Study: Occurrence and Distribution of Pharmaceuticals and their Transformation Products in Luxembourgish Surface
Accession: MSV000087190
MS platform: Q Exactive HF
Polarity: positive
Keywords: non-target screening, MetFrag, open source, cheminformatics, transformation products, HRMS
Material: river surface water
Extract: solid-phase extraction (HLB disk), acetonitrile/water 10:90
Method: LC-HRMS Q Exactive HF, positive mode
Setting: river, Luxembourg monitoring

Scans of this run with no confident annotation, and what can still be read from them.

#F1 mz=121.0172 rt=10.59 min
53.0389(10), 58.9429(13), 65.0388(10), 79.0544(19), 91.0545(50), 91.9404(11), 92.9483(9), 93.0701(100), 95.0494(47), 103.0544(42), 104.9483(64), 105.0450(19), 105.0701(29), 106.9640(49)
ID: No confident formula. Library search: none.

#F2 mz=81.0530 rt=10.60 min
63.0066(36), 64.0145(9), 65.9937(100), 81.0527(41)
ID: Ion formula probably C5H6N+. The selected precursor is its M+1 isotope peak.

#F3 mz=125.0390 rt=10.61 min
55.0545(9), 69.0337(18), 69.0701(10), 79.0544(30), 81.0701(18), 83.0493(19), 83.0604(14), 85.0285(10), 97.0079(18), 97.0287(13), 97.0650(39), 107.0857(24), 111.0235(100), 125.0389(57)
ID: Losses from the precursor: C2H4 to 97.0079. No confident formula. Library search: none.

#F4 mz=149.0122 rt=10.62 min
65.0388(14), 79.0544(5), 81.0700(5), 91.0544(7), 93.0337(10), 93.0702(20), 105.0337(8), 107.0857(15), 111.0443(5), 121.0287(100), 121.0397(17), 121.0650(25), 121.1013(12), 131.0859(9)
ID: No confident formula. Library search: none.

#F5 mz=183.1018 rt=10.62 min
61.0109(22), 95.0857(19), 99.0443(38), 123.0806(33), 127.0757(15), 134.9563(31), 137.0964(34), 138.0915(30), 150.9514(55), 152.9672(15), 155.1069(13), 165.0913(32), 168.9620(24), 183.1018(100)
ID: Losses from the precursor: H2O to 165.0913, CO to 155.1069, CH2O2 to 137.0964, C2H4O2 to 123.0806. By mass alone: 155.1069 C9H15O2+, 138.0915 C8H12NO+, 137.0964 C9H13O+, 127.0757 C7H11O2+, 123.0806 C8H11O+, 99.0443 C5H7O2+, 95.0857 C7H11+. No confident formula. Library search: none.

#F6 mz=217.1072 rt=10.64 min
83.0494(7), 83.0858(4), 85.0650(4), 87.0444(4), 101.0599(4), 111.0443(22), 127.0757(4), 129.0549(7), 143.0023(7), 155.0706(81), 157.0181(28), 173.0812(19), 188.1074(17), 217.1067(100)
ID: Ion C10H17O5+, likely [M+H]+ of C10H16O5; structure open.
Chance of each structure: 0.21 Lactone G (AA-DEG), O=C1CCCCC(=O)OCCOCCO1 as [M+H]+ | 0.06 bis(2-hydroxyethyl) hexanedioate, O=C(CCCCC(=O)OCCO)OCCO as [M+H-H2O]+ | 0.73 other
Peaks: m/z 83.0494 C5H7O+ | m/z 83.0858 C6H11+ | m/z 85.0650 C5H9O+ | m/z 87.0444 C4H7O2+ | m/z 101.0599 C5H9O2+ | m/z 111.0443 C6H7O2+ | m/z 127.0757 C7H11O2+ (loss of C3H6O3) | m/z 129.0549 C6H9O3+ (loss of C4H8O2) | m/z 155.0706 C8H11O3+ (loss of C2H6O2) | m/z 173.0812 C8H13O4+ (loss of C2H4O) | m/z 217.1067 C10H17O5+ (precursor)

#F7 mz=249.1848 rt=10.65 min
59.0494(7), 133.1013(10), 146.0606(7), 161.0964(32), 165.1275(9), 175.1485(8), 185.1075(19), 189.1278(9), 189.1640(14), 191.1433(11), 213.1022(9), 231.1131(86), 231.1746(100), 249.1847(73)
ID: Ion C16H25O2+, likely [M+H]+ of C16H24O2; structure open.
Peaks: m/z 59.0494 C3H7O+ | m/z 133.1013 C10H13+ | m/z 161.0964 C11H13O+ (loss of C5H12O) | m/z 165.1275 C11H17O+ (loss of C5H8O) | m/z 175.1485 C13H19+ (loss of C3H6O2) | m/z 189.1278 C13H17O+ (loss of C3H8O) | m/z 189.1640 C14H21+ (loss of C2H4O2) | m/z 191.1433 C13H19O+ (loss of C3H6O) | m/z 231.1746 C16H23O+ (loss of H2O) | m/z 249.1847 C16H25O2+ (precursor)

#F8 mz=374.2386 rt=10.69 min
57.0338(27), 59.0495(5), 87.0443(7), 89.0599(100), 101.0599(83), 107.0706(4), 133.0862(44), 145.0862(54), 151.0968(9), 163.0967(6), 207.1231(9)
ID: [M+NH4]+ of C15H32O9; a weak lead is 1,3-bis[2-[2-(2-hydroxyethoxy)ethoxy]ethoxy]propan-2-ol, OCCOCCOCCOCC(O)COCCOCCOCCO or something close to it. Class: Glycerolipids.
Chance of each structure for C15H32O9 [M+NH4]+: 0.32 1,3-bis[2-[2-(2-hydroxyethoxy)ethoxy]ethoxy]propan-2-ol, OCCOCCOCCOCC(O)COCCOCCOCCO | 0.07 OCCOCCOCC(COCCOCCO)OCCOCCO | 0.04 OCCOCCOCCOCCOCCOCCOCC(O)CO | 0.57 other
Peaks: m/z 57.0338 C3H5O+ | m/z 59.0495 C3H7O+ | m/z 87.0443 C4H7O2+ | m/z 89.0599 C4H9O2+ | m/z 101.0599 C5H9O2+ | m/z 107.0706 C4H11O3+ | m/z 133.0862 C6H13O3+ | m/z 145.0862 C7H13O3+ | m/z 151.0968 C6H15O4+ | m/z 163.0967 C7H15O4+

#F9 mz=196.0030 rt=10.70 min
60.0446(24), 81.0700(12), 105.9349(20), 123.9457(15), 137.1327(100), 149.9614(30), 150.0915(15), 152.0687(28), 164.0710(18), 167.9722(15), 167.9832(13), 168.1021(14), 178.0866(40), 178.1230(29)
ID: Likely iron adduct ion: FeC4H12O5+. This scan alone may not settle the call.

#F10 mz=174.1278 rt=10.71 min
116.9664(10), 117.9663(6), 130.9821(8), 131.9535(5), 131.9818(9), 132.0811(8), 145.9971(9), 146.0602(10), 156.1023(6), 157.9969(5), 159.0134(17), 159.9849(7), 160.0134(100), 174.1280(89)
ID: Ion formula probably C12H16N+. This ion alone may not settle the call. Much of the strong signal is not assigned to this ion.

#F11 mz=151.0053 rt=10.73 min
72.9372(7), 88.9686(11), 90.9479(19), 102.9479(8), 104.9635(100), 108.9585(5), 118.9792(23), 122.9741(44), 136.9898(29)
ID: Likely inorganic or metal-containing ion.

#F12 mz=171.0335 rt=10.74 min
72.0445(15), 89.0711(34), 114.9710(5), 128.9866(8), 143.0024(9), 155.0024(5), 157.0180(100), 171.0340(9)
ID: Likely calcium adduct ion: CaC7H10NNa+.

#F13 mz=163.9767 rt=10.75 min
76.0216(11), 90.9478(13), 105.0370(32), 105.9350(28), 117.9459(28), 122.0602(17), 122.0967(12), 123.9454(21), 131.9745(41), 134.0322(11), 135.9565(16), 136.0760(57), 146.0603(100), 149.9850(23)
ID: Likely inorganic or metal-containing ion.

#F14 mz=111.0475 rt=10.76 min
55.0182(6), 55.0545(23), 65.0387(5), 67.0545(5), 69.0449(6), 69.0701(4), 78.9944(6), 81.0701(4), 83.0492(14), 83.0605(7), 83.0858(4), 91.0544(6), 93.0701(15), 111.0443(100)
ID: No confident formula. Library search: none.

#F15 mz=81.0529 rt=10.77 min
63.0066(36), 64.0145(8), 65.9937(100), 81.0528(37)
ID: Ion formula probably C5H6N+. The selected precursor is its M+1 isotope peak.

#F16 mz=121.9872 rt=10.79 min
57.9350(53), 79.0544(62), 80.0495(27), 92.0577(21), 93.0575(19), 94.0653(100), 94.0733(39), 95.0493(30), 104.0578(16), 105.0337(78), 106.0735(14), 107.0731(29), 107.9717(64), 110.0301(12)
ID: No confident formula. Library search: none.

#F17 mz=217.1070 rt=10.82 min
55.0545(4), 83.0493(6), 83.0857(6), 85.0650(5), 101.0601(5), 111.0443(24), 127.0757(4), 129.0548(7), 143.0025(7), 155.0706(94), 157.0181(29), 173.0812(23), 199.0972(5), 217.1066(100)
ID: Ion C10H17O5+, likely [M+H]+ of C10H16O5; structure open.
Chance of each structure: 0.21 Lactone G (AA-DEG), O=C1CCCCC(=O)OCCOCCO1 as [M+H]+ | 0.06 bis(2-hydroxyethyl) hexanedioate, O=C(CCCCC(=O)OCCO)OCCO as [M+H-H2O]+ | 0.73 other
Peaks: m/z 55.0545 C4H7+ | m/z 83.0493 C5H7O+ | m/z 83.0857 C6H11+ | m/z 85.0650 C5H9O+ | m/z 101.0601 C5H9O2+ | m/z 111.0443 C6H7O2+ | m/z 127.0757 C7H11O2+ (loss of C3H6O3) | m/z 129.0548 C6H9O3+ (loss of C4H8O2) | m/z 155.0706 C8H11O3+ (loss of C2H6O2) | m/z 173.0812 C8H13O4+ (loss of C2H4O) | m/z 199.0972 C10H15O4+ (loss of H2O) | m/z 217.1066 C10H17O5+ (precursor)

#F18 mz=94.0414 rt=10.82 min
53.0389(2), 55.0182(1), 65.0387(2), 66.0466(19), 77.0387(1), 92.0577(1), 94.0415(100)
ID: Losses from the precursor: CO to 66.0466. By mass alone: 77.0387 C6H5+, 65.0387 C5H5+, 53.0389 C4H5+. No confident formula. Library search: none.

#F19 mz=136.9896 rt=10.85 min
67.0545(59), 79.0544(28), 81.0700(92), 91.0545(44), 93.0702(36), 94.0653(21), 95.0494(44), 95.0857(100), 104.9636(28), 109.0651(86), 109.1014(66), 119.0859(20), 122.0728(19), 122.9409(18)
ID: Losses from the precursor: CH4O to 104.9636. No confident formula. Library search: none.

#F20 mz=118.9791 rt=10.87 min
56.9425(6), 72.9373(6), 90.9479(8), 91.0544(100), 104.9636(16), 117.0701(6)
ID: No confident formula. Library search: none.

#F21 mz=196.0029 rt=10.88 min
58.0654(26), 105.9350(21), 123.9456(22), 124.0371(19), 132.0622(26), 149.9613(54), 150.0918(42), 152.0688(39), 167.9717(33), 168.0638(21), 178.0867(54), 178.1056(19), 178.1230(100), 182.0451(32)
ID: Likely iron adduct ion: FeC4H12O5+. This scan alone may not settle the call.

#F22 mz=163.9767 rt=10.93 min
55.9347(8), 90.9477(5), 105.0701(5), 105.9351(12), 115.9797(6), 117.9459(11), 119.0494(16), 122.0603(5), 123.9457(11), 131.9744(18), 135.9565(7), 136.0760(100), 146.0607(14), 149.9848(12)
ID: Likely inorganic or metal-containing ion.

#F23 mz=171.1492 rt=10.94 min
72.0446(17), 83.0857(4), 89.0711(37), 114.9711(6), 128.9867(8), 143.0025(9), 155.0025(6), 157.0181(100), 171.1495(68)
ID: Ion formula probably C9H19N2O+.

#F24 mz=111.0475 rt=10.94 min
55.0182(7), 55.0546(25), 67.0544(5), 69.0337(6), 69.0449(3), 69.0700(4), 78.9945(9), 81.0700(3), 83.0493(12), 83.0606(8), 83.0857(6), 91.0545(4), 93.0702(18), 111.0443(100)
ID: No confident formula. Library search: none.

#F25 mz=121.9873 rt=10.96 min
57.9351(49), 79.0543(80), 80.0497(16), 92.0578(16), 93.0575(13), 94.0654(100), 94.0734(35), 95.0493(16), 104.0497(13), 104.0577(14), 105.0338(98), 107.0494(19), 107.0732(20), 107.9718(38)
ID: No confident formula. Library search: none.

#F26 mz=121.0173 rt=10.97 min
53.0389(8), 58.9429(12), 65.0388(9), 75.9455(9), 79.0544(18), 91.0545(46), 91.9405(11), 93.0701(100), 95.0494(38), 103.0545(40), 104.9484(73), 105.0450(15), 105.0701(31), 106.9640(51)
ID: No confident formula. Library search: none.

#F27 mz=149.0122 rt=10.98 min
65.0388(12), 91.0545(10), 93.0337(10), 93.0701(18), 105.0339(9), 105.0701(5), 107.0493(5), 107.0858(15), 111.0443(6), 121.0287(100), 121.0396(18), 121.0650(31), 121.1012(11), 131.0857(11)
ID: No confident formula. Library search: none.

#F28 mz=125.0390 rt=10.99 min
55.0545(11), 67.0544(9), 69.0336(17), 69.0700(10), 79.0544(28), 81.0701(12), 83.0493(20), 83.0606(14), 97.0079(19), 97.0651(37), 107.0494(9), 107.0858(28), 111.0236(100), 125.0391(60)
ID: Losses from the precursor: C2H4 to 97.0079. No confident formula. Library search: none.

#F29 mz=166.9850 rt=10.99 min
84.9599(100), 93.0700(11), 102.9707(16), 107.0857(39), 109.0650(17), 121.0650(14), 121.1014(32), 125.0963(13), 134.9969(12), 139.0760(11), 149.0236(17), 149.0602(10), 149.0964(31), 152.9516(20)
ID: No confident formula. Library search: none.
